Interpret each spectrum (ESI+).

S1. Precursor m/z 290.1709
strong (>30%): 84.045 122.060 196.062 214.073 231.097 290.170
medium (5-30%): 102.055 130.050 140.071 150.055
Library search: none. No formula scored well. Small ions: 130.050 C5H8NO3+, 122.060 C7H8NO+, 102.055 C4H8NO2+, 84.045 C4H6NO+. Often a marker: 84.045 (glutamate or glutamine fragment); isomers are possible. RT = 11.8 min

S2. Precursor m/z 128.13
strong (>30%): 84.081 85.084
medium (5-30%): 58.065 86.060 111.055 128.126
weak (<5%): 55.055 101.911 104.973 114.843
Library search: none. No formula scored well. Small ions: 84.081 C5H10N+, 58.065 C3H8N+. Often a marker: 84.081 (lysine or pipecolate immonium); isomers are possible. RT = 12.4 min

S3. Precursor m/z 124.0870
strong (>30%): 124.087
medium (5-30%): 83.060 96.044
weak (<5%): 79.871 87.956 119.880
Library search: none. No formula scored well. Small ions: 83.060 C4H7N2+. RT = 12.5 min

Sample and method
Species: Homo sapiens
Acquired on: Q Exactive
Study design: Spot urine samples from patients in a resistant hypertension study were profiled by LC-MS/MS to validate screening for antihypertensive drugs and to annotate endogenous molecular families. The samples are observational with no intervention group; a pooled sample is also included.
Smoking: NonSmoker
Method: pHILIC, Q Exactive, positive mode MS/MS
Clinical group: resistant hypertension patients
Material: urine
Extract: chloroform/methanol/water (1:3:1)
Study: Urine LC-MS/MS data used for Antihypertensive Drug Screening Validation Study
